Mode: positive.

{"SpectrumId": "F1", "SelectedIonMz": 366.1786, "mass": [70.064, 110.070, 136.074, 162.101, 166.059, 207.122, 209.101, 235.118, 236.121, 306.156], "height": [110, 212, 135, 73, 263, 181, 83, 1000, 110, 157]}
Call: Mass differences fit C2H4O2 to 306.156. Small ions: 110.070 C5H8N3+, 70.064 C4H8N+. Ranked ion formulas (unconfirmed): C14H29N3O6P+ (89% of fragment height). Eluted at 217 s.

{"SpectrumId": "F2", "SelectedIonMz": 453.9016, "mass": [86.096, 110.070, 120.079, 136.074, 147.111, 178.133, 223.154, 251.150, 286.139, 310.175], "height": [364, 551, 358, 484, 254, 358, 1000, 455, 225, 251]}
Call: Small ions: 147.111 C6H15N2O2+, 120.079 C8H10N+, 110.070 C5H8N3+, 86.096 C5H12N+. Eluted at 217 s.

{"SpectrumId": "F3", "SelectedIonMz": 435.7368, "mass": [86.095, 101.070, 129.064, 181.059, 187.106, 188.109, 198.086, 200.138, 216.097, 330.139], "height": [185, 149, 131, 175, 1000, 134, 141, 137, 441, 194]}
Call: Small ions: 129.064 C5H9N2O2+, 101.070 C4H9N2O+, 86.095 C5H12N+. Eluted at 217 s.

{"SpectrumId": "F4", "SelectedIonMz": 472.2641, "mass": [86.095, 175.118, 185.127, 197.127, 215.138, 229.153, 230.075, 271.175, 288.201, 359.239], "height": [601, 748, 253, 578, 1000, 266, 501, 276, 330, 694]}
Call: Small ions: 86.095 C5H12N+. Eluted at 218 s.

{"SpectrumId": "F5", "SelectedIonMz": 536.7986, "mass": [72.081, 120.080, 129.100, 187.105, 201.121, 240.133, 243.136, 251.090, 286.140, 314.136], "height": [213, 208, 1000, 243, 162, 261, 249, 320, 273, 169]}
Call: Small ions: 120.080 C8H10N+, 72.081 C4H10N+. Eluted at 220 s.

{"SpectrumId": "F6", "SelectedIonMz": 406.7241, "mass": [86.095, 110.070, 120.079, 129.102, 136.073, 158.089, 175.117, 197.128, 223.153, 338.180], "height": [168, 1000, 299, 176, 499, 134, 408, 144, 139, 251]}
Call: Small ions: 129.102 C6H13N2O+, 120.079 C8H10N+, 110.070 C5H8N3+, 86.095 C5H12N+. Eluted at 220 s.

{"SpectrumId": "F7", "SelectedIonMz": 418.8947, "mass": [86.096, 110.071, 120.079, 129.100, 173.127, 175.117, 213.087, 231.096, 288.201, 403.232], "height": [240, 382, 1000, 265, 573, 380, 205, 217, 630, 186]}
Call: Small ions: 120.079 C8H10N+, 86.096 C5H12N+. Eluted at 221 s.

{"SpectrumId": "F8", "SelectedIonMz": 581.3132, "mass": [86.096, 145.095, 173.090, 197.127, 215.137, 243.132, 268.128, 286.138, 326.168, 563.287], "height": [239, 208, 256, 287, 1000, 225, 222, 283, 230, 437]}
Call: Small ions: 145.095 C6H13N2O2+, 86.096 C5H12N+. Eluted at 222 s.

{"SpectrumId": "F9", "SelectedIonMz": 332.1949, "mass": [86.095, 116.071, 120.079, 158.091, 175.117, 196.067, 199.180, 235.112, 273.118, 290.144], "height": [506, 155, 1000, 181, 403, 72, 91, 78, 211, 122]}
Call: Mass differences fit C3H6 to 290.144, C3H9N to 273.118. Small ions: 120.079 C8H10N+, 86.095 C5H12N+. Eluted at 222 s.

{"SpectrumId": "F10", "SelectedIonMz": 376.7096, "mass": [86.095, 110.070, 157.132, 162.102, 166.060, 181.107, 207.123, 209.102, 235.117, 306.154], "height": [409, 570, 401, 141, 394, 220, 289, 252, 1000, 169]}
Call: Small ions: 110.070 C5H8N3+, 86.095 C5H12N+. Eluted at 223 s.

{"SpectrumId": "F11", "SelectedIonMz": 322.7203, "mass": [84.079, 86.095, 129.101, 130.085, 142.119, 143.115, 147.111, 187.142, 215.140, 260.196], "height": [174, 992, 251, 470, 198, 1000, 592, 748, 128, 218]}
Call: Small ions: 86.095 C5H12N+, 84.079 C5H10N+. Eluted at 224 s.

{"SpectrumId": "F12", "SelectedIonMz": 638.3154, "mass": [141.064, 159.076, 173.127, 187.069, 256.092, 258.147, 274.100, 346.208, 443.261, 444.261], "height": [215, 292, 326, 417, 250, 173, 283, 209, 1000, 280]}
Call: Small ions: 141.064 C6H9N2O2+. Eluted at 224 s.

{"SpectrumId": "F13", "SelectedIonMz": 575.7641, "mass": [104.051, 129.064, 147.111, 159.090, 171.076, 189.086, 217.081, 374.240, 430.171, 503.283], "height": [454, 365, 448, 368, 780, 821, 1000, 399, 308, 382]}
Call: Small ions: 147.111 C6H15N2O2+, 129.064 C5H9N2O2+. Eluted at 225 s.

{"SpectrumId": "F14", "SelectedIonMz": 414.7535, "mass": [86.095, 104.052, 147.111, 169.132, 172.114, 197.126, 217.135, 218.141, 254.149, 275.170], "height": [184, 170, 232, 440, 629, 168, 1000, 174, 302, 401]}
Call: Small ions: 86.095 C5H12N+. Eluted at 225 s.

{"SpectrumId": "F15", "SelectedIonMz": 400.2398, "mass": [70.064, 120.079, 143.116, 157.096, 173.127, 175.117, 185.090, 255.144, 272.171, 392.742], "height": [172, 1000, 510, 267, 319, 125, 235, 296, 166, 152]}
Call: Small ions: 120.079 C8H10N+, 70.064 C4H8N+. Eluted at 227 s.

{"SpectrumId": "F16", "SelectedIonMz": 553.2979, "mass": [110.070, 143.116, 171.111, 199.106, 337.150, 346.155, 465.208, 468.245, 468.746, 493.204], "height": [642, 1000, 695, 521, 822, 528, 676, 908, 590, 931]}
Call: Tentative composition C23H42N6NaO8+. This spectrum alone may not be enough to confirm it. Eluted at 227 s.
Annotated peaks: m/z 337.150 C20H21N2O3+ | m/z 199.106 C9H15N2O3+ | m/z 171.111 C8H15N2O2+ | m/z 143.116 C7H15N2O+ | m/z 110.070 C5H8N3+

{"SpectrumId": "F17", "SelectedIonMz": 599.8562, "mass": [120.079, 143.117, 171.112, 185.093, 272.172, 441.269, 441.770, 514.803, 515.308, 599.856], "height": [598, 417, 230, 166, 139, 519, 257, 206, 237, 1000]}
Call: Small ions: 120.079 C8H10N+. Eluted at 229 s.

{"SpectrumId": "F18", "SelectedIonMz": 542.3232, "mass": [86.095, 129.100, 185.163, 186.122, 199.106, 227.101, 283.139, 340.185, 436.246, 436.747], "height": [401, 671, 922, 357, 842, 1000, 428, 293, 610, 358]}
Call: Small ions: 86.095 C5H12N+. Eluted at 231 s.

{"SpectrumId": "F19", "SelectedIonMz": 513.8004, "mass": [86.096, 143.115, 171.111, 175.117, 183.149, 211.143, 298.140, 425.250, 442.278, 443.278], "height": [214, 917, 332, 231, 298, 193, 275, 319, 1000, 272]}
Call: Small ions: 86.096 C5H12N+. Eluted at 232 s.

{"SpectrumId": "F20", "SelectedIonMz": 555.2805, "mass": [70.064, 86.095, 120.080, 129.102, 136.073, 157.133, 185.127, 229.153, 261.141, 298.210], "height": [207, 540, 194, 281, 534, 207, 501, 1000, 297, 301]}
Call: Tentative composition C29H39N4O7+. Eluted at 232 s.
Annotated peaks: m/z 298.210 C15H28N3O3+ | m/z 261.141 C11H21N2O5+ | m/z 229.153 C11H21N2O3+ | m/z 185.127 C9H17N2O2+ | m/z 157.133 C8H17N2O+ | m/z 136.073 C6H8N4+• | m/z 129.102 C6H13N2O+ | m/z 120.080 C8H10N+ | m/z 86.095 C5H12N+ | m/z 70.064 C4H8N+

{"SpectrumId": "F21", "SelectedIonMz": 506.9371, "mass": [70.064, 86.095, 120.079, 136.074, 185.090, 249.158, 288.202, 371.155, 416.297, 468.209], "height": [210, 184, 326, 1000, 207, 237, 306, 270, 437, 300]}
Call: Small ions: 86.095 C5H12N+, 70.064 C4H8N+. Eluted at 234 s.

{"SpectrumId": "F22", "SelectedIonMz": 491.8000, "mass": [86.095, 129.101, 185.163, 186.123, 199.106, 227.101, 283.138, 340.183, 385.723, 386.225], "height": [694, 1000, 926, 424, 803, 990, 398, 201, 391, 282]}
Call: Small ions: 86.095 C5H12N+. Eluted at 237 s.

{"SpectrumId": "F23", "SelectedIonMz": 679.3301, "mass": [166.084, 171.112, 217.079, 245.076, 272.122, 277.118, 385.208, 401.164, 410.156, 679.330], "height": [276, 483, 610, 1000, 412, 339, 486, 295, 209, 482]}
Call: No confident match or formula. Eluted at 237 s.

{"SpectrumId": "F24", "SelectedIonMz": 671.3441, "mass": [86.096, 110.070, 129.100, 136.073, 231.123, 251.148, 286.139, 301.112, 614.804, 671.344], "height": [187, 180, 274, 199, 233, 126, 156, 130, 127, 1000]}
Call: Small ions: 110.070 C5H8N3+, 86.096 C5H12N+. Eluted at 238 s.

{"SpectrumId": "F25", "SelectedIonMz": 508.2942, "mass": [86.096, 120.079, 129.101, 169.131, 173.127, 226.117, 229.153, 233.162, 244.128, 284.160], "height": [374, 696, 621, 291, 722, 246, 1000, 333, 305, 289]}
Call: Small ions: 120.079 C8H10N+, 86.096 C5H12N+. Eluted at 240 s.

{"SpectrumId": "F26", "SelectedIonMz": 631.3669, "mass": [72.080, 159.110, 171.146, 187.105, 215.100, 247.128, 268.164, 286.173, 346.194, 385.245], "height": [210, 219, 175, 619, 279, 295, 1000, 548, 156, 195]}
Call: Small ions: 72.080 C4H10N+. Eluted at 242 s.

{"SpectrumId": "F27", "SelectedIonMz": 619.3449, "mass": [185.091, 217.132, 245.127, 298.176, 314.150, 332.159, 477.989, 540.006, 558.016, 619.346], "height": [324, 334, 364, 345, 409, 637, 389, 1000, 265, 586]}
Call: Unassigned. Eluted at 242 s.

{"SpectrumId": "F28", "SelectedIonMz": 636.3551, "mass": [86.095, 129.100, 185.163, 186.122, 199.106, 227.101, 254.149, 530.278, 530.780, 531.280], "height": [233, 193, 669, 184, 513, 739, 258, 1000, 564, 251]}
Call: Small ions: 86.095 C5H12N+. Eluted at 245 s.

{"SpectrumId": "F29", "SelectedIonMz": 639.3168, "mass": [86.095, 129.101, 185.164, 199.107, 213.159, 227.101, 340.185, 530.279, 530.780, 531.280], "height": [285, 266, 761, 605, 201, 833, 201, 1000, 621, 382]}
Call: Ion C29H47N6O8S+, likely [M+H]+ of C29H46N6O8S; structure open. This scan alone may not settle the call. Eluted at 245 s.
Annotated peaks: m/z 530.279 C28H40N3O7+ | m/z 213.159 C11H21N2O2+ | m/z 199.107 C9H15N2O3+ | m/z 185.164 C10H21N2O+ | m/z 129.101 C6H13N2O+ | m/z 86.095 C5H12N+

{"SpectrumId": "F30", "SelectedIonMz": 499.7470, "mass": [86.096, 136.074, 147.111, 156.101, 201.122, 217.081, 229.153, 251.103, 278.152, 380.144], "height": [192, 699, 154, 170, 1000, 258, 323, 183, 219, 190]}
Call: Small ions: 86.096 C5H12N+. Eluted at 246 s.

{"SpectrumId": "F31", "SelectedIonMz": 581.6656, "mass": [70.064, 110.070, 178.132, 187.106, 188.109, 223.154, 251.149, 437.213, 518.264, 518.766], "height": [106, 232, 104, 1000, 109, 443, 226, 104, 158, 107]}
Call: Small ions: 110.070 C5H8N3+, 70.064 C4H8N+. Eluted at 250 s.

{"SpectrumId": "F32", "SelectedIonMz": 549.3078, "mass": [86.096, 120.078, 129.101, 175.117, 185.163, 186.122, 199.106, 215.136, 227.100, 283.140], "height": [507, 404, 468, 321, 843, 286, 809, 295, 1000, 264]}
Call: Small ions: 129.101 C6H13N2O+, 86.096 C5H12N+. Eluted at 250 s.

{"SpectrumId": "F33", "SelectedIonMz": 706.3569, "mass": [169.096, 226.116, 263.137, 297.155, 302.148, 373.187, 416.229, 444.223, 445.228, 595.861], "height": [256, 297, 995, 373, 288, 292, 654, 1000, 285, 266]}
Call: Not annotated. Eluted at 252 s.

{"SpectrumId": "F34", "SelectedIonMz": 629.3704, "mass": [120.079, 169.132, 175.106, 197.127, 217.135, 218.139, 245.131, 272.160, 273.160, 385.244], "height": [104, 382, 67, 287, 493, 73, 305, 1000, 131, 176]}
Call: Small ions: 120.079 C8H10N+. Eluted at 252 s.

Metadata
Source given for the study: food metagenome
MS platform: maXis
Study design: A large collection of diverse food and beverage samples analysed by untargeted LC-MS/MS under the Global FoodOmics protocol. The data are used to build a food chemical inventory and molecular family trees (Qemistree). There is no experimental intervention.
Sample: method: dilution 10x; material: usipa (boiled maize flour)
Data set: GFOP - subsets - Qemistree
